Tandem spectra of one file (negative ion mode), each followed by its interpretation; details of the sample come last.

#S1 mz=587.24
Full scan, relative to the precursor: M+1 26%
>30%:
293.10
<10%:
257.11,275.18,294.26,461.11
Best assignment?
Tentative composition C27H39O14-. Retention time: 34.6 min. CE 35.

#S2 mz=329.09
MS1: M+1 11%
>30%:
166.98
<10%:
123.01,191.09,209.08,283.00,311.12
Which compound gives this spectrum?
Tentatively Vanillic acid 4-beta-d-glucoside, COc1cc(C(=O)O)ccc1OC1OC(CO)C(O)C(O)C1O or a related isomer (C14H18O9, [M-H]-). A better scan would help confirm this. Retention time: 37.4 min. CE 35.
Structure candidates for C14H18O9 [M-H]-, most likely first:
  Vanillic acid 4-beta-d-glucoside, COc1cc(C(=O)O)ccc1OC1OC(CO)C(O)C(O)C1O: 7%
  Woodorien, COC(=O)c1ccc(O)c(OC2OC(CO)C(O)C(O)C2O)c1: 3%
  Methyl 6-glucosyloxysalicylate, COC(=O)c1c(O)cccc1OC1OC(CO)C(O)C(O)C1O: 3%
  none of these: 87%

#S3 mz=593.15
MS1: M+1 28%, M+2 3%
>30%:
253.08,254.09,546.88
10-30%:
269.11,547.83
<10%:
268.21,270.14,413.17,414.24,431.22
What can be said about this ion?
Ion formula C27H29O15-; adduct and structure open. A better scan would help confirm this. Retention time: 39.4 min. CE 35.

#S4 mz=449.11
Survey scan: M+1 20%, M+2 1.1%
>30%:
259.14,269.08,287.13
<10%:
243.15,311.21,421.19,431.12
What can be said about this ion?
Tentative composition C21H21O11-. A better scan would help confirm this. Retention time: 38.7 min. CE 35.

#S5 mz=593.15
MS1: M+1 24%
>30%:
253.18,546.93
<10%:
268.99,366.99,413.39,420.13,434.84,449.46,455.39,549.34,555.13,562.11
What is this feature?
Tentative composition C27H29O15-. Retention time: 39.1 min. CE 35.

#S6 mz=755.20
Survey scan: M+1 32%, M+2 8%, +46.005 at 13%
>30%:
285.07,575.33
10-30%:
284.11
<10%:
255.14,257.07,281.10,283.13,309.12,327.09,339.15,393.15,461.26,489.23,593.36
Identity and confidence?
Tentative composition C33H39O20-. A better scan would help confirm this. Retention time: 39.4 min. CE 35.

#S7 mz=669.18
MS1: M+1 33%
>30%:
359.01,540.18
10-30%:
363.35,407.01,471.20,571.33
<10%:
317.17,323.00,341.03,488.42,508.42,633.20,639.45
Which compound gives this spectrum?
Likely CCC(C)(C)c1ccc(OCC(=O)Nc2cccc(C(=O)NC3=NN(c4c(Cl)cc(Cl)cc4Cl)C(=O)C3)c2)c(C(C)(C)CC)c1 (C34H37Cl3N4O4, [M-H]-). Retention time: 27.7 min. CE 35.
Structure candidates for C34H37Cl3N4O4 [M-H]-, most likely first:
  CCC(C)(C)c1ccc(OCC(=O)Nc2cccc(C(=O)NC3=NN(c4c(Cl)cc(Cl)cc4Cl)C(=O)C3)c2)c(C(C)(C)CC)c1: 72%
  none of these: 28%

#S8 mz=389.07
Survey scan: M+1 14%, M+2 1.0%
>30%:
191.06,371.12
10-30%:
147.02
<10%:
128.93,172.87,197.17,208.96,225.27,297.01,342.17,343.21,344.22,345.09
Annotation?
Tentatively Theogallin, O=C(OC1CC(O)(C(=O)O)CC(O)C1O)c1cc(O)c(O)c(O)c1 or a related isomer (C14H16O10, [M+HCOO]-). Retention time: 30.4 min. CE 35.
Structure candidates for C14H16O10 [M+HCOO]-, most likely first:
  Theogallin, O=C(OC1CC(O)(C(=O)O)CC(O)C1O)c1cc(O)c(O)c(O)c1: 44%
  none of these: 56%

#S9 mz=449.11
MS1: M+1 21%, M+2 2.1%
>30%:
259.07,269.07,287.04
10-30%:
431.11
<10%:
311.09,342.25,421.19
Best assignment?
Tentative composition C21H21O11-. Retention time: 39.5 min. CE 35.

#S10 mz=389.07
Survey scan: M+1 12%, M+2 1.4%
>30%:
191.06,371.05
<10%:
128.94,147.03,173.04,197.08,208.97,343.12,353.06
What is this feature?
Likely inorganic or metal-containing ion. A better scan would help confirm this. Retention time: 28.5 min. CE 35.

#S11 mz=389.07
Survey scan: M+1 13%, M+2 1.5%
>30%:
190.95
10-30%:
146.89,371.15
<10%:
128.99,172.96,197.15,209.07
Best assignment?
Likely inorganic or metal-containing ion. Retention time: 28.6 min. CE 35.

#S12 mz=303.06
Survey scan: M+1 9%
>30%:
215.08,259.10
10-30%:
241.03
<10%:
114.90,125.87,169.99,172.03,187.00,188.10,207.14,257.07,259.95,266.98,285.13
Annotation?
Tentative composition C14H11N2O6-. Retention time: 24.2 min. CE 35.

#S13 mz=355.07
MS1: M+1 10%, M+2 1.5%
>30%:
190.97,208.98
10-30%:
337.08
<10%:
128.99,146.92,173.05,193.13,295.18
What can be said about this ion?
Likely inorganic or metal-containing ion. Retention time: 36.7 min. CE 35.

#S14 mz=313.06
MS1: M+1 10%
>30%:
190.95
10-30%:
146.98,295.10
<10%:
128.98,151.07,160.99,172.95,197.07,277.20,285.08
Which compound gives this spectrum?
Likely inorganic or metal-containing ion. Retention time: 35.4 min. CE 35.

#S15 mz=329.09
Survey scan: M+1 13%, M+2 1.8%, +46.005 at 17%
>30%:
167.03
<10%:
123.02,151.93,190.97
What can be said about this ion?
Tentatively Vanillic acid 4-beta-d-glucoside, COc1cc(C(=O)O)ccc1OC1OC(CO)C(O)C(O)C1O or a related isomer (C14H18O9, [M-H]-). Retention time: 28.8 min. CE 35.
Structure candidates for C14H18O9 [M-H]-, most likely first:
  Vanillic acid 4-beta-d-glucoside, COc1cc(C(=O)O)ccc1OC1OC(CO)C(O)C(O)C1O: 28%
  Myrciaphenone A, CC(=O)c1c(O)cc(O)cc1OC1OC(CO)C(O)C(O)C1O: 4%
  none of these: 68%

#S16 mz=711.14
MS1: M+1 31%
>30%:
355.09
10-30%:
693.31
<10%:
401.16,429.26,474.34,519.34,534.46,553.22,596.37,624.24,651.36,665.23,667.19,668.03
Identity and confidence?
Tentative composition C30H31O20-. Retention time: 36.4 min. CE 35.

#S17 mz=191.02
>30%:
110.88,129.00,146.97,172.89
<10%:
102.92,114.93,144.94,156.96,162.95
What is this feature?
Likely inorganic or metal-containing ion. Retention time: 29.9 min. CE 35.

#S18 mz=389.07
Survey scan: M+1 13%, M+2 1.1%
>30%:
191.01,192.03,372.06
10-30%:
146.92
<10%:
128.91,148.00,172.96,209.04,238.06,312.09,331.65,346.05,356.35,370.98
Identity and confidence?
Likely inorganic or metal-containing ion. A better scan would help confirm this. Retention time: 28.5 min. CE 35.

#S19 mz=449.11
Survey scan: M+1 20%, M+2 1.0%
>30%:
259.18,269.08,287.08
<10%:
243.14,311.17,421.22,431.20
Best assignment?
Tentative composition C21H21O11-. Retention time: 38.6 min. CE 35.

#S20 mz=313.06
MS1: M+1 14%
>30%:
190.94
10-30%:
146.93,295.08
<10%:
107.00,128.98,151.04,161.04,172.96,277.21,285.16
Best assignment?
Likely inorganic or metal-containing ion. Retention time: 35.5 min. CE 35.

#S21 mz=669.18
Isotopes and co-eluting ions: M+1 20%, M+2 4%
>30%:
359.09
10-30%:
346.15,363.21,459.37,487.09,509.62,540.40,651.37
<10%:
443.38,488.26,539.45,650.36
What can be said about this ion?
[M-H]- of C34H37Cl3N4O4; best candidate, uncertain: CCC(C)(C)c1ccc(OCC(=O)Nc2cccc(C(=O)NC3=NN(c4c(Cl)cc(Cl)cc4Cl)C(=O)C3)c2)c(C(C)(C)CC)c1. A better scan would help confirm this. Retention time: 27.7 min. CE 35.
Structure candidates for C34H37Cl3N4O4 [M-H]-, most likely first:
  CCC(C)(C)c1ccc(OCC(=O)Nc2cccc(C(=O)NC3=NN(c4c(Cl)cc(Cl)cc4Cl)C(=O)C3)c2)c(C(C)(C)CC)c1: 66%
  none of these: 34%

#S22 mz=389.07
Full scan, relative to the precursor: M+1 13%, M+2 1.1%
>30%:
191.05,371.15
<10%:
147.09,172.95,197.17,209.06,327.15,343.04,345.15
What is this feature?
[M+HCOO]- of C14H16O10; best candidate, uncertain: Theogallin, O=C(OC1CC(O)(C(=O)O)CC(O)C1O)c1cc(O)c(O)c(O)c1. Retention time: 31.3 min. CE 35.
Structure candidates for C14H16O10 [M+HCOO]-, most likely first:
  Theogallin, O=C(OC1CC(O)(C(=O)O)CC(O)C1O)c1cc(O)c(O)c(O)c1: 56%
  none of these: 44%

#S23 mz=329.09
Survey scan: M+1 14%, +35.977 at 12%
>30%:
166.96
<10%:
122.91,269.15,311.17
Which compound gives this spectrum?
Tentative composition C14H17O9-. A better scan would help confirm this. Retention time: 37.4 min. CE 35.

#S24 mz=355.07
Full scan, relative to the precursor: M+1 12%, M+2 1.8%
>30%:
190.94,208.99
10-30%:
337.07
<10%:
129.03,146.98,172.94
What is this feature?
Likely inorganic or metal-containing ion. Retention time: 35.4 min. CE 35.

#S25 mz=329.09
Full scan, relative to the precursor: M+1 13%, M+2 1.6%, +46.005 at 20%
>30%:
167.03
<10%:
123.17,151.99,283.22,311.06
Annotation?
Tentatively Vanillic acid 4-beta-d-glucoside, COc1cc(C(=O)O)ccc1OC1OC(CO)C(O)C(O)C1O or a related isomer (C14H18O9, [M-H]-). Retention time: 28.3 min. CE 35.
Structure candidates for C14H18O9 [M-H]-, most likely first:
  Vanillic acid 4-beta-d-glucoside, COc1cc(C(=O)O)ccc1OC1OC(CO)C(O)C(O)C1O: 6%
  Myrciaphenone A, CC(=O)c1c(O)cc(O)cc1OC1OC(CO)C(O)C(O)C1O: 4%
  none of these: 90%

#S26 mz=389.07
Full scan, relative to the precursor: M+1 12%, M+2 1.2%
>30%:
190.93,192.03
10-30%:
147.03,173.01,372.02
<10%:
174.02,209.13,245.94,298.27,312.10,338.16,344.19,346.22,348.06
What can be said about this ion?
Likely inorganic or metal-containing ion. A better scan would help confirm this. Retention time: 28.4 min. CE 35.

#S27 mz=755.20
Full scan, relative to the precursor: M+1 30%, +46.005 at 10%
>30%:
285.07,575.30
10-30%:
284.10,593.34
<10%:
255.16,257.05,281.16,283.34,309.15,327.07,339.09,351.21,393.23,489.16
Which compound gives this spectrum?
Tentative composition C33H39O20-. Retention time: 39.4 min. CE 35.

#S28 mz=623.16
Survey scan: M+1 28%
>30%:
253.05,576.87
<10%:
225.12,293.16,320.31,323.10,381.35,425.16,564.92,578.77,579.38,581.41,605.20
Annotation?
Tentative composition C28H31O16-. Retention time: 37.3 min. CE 35.
Structure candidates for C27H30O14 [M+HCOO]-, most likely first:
  Chrysin 7-O-beta-gentiobioside, O=c1cc(-c2ccccc2)oc2cc(OC3OC(COC4OC(CO)C(O)C(O)C4O)C(O)C(O)C3O)cc(O)c12: 14%
  Chrysophanol 8-gentiobioside, Cc1cc(O)c2c(c1)C(=O)c1cccc(OC3OC(COC4OC(CO)C(O)C(O)C4O)C(O)C(O)C3O)c1C2=O: 5%
  none of these: 81%

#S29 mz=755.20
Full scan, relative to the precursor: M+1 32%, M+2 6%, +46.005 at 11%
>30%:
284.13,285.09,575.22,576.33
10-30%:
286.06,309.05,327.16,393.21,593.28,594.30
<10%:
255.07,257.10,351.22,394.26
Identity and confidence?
Tentative composition C33H39O20-. A better scan would help confirm this. Retention time: 39.5 min. CE 35.

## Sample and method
Listed for the study as a whole: food metagenome, blank sample
Mass spectrometer: LTQ-FT (Thermo Fisher Scientific)
This injection: food: Tofu; organism: food metagenome
Dataset: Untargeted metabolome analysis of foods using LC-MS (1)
